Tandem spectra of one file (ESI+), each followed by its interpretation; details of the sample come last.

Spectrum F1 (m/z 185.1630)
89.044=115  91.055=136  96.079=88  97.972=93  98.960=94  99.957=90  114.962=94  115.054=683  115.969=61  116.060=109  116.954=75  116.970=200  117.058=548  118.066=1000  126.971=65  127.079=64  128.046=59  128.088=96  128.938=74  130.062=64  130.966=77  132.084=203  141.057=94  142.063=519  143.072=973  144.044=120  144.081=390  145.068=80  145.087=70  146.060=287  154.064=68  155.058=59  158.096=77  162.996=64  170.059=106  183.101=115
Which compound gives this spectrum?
No confident match or formula. tR 3.3 min.

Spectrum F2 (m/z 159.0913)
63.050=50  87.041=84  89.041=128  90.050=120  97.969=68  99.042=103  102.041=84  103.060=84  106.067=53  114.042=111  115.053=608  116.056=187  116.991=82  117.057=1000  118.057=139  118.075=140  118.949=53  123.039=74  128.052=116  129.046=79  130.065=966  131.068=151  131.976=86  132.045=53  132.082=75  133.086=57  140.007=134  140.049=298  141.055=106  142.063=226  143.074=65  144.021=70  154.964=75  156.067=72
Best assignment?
Tentative composition C10H11N2+. Possibly formed in the source. Estimated probability 0.83. tR 3.1 min.
Peak formulas, by exact mass: 106.067 = C7H8N+ (C3H3N lost); 115.053 = C9H7+ (CH4N2 lost); 129.046 = C8H5N2+ (C2H6 lost); 130.065 = C9H8N+ (CH3N lost); 132.082 = C9H10N+ (HCN lost); 142.063 = C10H8N+ (NH3 lost)

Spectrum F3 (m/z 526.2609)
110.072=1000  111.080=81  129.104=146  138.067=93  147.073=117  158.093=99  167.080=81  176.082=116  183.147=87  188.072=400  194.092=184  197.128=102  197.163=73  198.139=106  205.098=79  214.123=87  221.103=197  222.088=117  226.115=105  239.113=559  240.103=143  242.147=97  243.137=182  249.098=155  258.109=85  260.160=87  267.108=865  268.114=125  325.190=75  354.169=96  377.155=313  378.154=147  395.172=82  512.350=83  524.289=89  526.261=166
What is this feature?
Likely formula C22H35N7O8 ([M+H]+, ion C22H36N7O8+). Likely class: Polypeptides. Estimated probability 0.89. tR 3.0 min.
Structure candidates for C22H35N7O8 [M+H]+, most likely first: CC(C)CC(NC(=O)C(CCC(N)=O)NC(=O)C(CCC(=O)O)NC(=O)C(N)Cc1cnc[nH]1)C(=O)O (in silico), p=0.09; CCC(C)C(NC(=O)C(CCC(N)=O)NC(=O)C(CCC(=O)O)NC(=O)C(N)Cc1cnc[nH]1)C(=O)O (in silico), p=0.05; other, p=0.86
Peak formulas, by exact mass: 110.072 = C5H8N3+; 111.080 = C7H11O+; 138.067 = C6H8N3O+; 158.093 = C6H12N3O2+; 176.082 = C9H10N3O+; 188.072 = C11H10NO2+; 194.092 = C9H12N3O2+; 197.128 = C10H17N2O2+; 205.098 = C11H13N2O2+; 214.123 = C14H16NO+; 222.088 = C10H12N3O3+; 226.115 = C5H16N5O5+; 242.147 = C6H20N5O5+; 377.155 = C16H21N6O5+ (C6H15NO3 lost); 526.261 = C22H36N7O8+ (precursor)

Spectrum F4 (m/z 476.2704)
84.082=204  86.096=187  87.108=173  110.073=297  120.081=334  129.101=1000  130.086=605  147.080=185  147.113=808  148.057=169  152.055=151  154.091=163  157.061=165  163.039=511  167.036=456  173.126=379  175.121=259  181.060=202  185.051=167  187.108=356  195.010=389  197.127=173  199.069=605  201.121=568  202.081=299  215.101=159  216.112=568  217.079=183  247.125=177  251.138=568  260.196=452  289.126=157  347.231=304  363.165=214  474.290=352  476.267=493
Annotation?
Precursor loses C5H7NO3 to 347.231. Small ions: 86.096 C5H12N+, 84.082 C5H10N+. tR 3.7 min.

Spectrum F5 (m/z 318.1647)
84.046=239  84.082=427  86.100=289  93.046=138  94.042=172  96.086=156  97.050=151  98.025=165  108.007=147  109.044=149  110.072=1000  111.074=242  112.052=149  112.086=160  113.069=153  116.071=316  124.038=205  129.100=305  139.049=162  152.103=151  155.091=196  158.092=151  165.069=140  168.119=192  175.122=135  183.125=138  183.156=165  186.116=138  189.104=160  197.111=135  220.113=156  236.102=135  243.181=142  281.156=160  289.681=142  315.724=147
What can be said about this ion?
Tentative composition C13H24N3O6+. The call may need more than this one scan. Estimated probability 0.76. tR 2.8 min.
Structure candidates for C13H23N3O6 [M+H]+, most likely first: Leu-Asp-Ala, CC(C)CC(N)C(=O)NC(CC(=O)O)C(=O)NC(C)C(=O)O, p=0.11; Ile-Asp-Ala, CCC(C)C(N)C(=O)NC(CC(=O)O)C(=O)NC(C)C(=O)O, p=0.06; other, p=0.83
Peak formulas, by exact mass: 84.046 = C4H6NO+; 84.082 = C5H10N+; 93.046 = C5H5N2+; 98.025 = C4H4NO2+; 112.086 = C5H10N3+; 113.069 = C5H9N2O+; 116.071 = C5H10NO2+; 124.038 = C6H6NO2+ (C7H18N2O4 lost); 139.049 = C6H7N2O2+ (C7H17NO4 lost); 152.103 = C4H14N3O3+ (C9H10O3 lost); 158.092 = C6H12N3O2+ (C7H12O4 lost); 175.122 = C11H15N2+ (C2H9NO6 lost); 189.104 = C11H13N2O+ (C2H11NO5 lost); 236.102 = C11H14N3O3+ (C2H10O3 lost)

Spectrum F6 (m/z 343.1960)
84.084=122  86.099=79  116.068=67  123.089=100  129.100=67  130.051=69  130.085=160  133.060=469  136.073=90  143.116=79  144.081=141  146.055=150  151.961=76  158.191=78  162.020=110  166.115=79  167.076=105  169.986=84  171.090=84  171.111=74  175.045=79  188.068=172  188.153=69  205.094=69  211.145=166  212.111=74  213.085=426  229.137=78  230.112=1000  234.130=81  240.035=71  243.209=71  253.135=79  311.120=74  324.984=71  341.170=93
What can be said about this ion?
Tentative composition C15H27N4O5+. The call may need more than this one scan. Estimated probability 0.53. tR 3.0 min.
Peak formulas, by exact mass: 130.051 = C5H8NO3+; 133.060 = C4H9N2O3+; 143.116 = C7H15N2O+; 144.081 = C10H10N+ (C5H17N3O5 lost); 146.055 = C4H8N3O3+ (C11H19NO2 lost); 158.191 = C10H24N+ (C5H3N3O5 lost); 171.090 = C11H11N2+ (C4H16N2O5 lost); 175.045 = C4H7N4O4+ (C11H20O lost); 211.145 = C11H19N2O2+ (C4H8N2O3 lost); 213.085 = C9H13N2O4+ (C6H14N2O lost); 230.112 = C9H16N3O4+ (C6H11NO lost)

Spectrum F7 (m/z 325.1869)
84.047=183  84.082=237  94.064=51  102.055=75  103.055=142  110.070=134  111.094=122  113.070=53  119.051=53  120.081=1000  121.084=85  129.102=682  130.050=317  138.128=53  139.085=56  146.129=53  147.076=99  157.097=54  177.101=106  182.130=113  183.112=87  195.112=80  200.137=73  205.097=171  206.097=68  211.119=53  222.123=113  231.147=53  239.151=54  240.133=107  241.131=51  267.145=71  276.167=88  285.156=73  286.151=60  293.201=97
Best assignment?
Formula candidates: C15H25N4O4+ 0.12. Small ions: 146.129 C6H16N3O+, 138.128 C9H16N+, 103.055 C8H7+, 102.055 C4H8NO2+, 84.082 C5H10N+. tR 3.8 min.

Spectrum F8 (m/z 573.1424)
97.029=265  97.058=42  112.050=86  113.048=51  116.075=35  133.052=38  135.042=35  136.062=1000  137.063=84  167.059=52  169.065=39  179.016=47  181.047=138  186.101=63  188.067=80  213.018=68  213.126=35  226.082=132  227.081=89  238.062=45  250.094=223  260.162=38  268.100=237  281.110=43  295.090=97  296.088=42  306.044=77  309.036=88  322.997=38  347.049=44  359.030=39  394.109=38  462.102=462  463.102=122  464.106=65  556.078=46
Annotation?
Tentatively Nc1ccn(C2OC(CO)C(O)C2OP(=O)(O)OCC2OC(n3cnc4c(N)ncnc43)C(O)C2O)c(=O)n1 or a related isomer (C19H25N8O11P, [M+H]+). Estimated probability 0.52. tR 3.5 min.
Structure candidates for C19H25N8O11P [M+H]+, most likely first: Nc1ccn(C2OC(COP(=O)(O)OC3C(CO)OC(n4cnc5c(N)ncnc54)C3O)C(O)C2O)c(=O)n1, p=0.17; Nc1ccn(C2OC(COP(=O)(O)OC3C(O)C(CO)OC3n3cnc4c(N)ncnc43)C(O)C2O)c(=O)n1, p=0.15; Nc1ccn(C2OC(CO)C(O)C2OP(=O)(O)OCC2OC(n3cnc4c(N)ncnc43)C(O)C2O)c(=O)n1, p=0.13; CpA, Nc1ccn(C2OC(CO)C(OP(=O)(O)OCC3OC(n4cnc5c(N)ncnc54)C(O)C3O)C2O)c(=O)n1, p=0.05; other, p=0.50
Peak formulas, by exact mass: 97.029 = C5H5O2+; 112.050 = C4H6N3O+

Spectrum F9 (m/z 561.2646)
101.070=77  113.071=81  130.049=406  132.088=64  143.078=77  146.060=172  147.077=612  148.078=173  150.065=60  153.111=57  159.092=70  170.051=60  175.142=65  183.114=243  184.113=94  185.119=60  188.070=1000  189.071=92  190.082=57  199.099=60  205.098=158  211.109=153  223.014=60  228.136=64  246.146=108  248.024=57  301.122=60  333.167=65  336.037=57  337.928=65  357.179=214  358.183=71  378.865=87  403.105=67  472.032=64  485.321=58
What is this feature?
Small ions: 113.071 C5H9N2O+, 101.070 C4H9N2O+. tR 3.1 min.

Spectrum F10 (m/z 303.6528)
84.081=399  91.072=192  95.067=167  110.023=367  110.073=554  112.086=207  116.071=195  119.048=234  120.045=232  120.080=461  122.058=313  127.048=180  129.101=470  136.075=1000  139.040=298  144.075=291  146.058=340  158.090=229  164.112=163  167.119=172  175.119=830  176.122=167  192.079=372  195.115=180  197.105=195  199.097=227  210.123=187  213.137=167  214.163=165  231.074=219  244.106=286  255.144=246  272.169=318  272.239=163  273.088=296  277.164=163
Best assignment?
Small ions: 84.081 C5H10N+. tR 3.6 min.

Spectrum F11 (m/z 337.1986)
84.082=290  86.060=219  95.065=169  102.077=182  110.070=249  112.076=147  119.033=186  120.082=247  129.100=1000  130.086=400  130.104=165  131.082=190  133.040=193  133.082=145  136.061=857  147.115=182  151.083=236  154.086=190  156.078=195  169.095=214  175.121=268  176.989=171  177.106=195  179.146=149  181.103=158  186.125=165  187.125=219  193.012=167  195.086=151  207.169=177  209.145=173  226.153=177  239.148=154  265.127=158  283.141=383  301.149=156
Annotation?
Small ions: 86.060 C4H8NO+, 84.082 C5H10N+. tR 3.7 min.

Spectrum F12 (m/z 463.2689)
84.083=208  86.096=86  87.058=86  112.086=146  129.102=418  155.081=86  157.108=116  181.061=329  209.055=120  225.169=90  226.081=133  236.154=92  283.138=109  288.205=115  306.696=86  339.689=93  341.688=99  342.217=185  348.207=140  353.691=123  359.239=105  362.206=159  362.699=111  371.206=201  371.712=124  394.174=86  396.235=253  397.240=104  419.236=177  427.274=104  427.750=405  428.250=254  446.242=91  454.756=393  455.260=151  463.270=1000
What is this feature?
Precursor loses NH3 to 446.242. Small ions: 86.096 C5H12N+, 84.083 C5H10N+. tR 3.6 min.

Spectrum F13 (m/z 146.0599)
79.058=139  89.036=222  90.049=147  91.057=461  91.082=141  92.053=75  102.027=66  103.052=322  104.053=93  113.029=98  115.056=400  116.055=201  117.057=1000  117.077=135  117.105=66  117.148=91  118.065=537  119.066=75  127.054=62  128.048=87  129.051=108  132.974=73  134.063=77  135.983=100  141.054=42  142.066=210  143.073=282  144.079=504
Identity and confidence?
The ion is C9H8NO+. Possibly formed in the source. Much of the strong signal is not assigned to this ion. tR 3.0 min.

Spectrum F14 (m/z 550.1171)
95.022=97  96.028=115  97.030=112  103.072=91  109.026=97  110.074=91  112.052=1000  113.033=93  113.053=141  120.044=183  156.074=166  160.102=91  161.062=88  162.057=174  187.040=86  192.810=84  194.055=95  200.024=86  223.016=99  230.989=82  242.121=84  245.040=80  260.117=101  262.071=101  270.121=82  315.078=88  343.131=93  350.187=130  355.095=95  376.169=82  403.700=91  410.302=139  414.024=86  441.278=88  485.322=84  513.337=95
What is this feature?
Tentative composition C18H25N5O13P+. Estimated probability 0.56. tR 3.5 min.
Structure candidates for C18H24N5O13P [M+H]+, most likely first: Nc1ccn(C2OC(CO)C(OP(=O)(O)OCC3OC(n4ccc(=O)[nH]c4=O)C(O)C3O)C2O)c(=O)n1, p=0.32; Nc1ccn(C2OC(COP(=O)(O)OC3C(CO)OC(n4ccc(=O)[nH]c4=O)C3O)C(O)C2O)c(=O)n1, p=0.11; Nc1ccn(C2OC(CO)C(C(OP(=O)(O)O)C3OC(n4ccc(=O)[nH]c4=O)C(O)C3O)C2O)c(=O)n1, p=0.03; other, p=0.54
Peak formulas, by exact mass: 96.028 = CH6NO4+; 97.030 = C5H5O2+; 194.055 = C8H8N3O3+; 414.024 = C15H13NO11P+ (C3H12N4O2 lost)

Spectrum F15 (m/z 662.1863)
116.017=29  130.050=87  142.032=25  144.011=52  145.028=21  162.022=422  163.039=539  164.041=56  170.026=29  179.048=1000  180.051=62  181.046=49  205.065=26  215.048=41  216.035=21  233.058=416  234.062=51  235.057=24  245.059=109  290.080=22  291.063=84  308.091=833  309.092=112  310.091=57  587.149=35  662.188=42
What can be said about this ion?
Likely formula C26H35N3O15S ([M+H]+, ion C26H36N3O15S+). Likely class: Carboxylic acids and derivatives. Estimated probability 0.90. tR 3.8 min.
Peak formulas, by exact mass: 130.050 = C5H8NO3+; 144.011 = C5H6NO2S+; 162.022 = C5H8NO3S+; 163.039 = C9H7O3+; 181.046 = C4H9N2O6+; 662.188 = C26H36N3O15S+ (precursor)

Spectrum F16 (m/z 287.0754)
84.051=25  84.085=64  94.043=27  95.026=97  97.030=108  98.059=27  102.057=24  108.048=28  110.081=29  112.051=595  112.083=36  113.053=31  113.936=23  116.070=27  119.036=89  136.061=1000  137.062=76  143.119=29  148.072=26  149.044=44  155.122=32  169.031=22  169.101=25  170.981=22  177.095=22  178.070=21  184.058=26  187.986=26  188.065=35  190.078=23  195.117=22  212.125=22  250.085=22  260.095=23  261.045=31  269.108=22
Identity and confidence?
Tentative composition C11H12N4NaO4+. Another ion of the same compound would help confirm this. tR 3.5 min.

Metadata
Source: Solanum tuberosum
MS platform: maXis Impact
Study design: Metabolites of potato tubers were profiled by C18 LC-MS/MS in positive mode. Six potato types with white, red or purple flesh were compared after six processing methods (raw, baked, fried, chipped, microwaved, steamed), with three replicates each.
Material: potato tuber
Treatment: Baked
Method: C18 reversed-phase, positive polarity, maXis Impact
Flesh color: Red
Strain: Mountain Rose
Study: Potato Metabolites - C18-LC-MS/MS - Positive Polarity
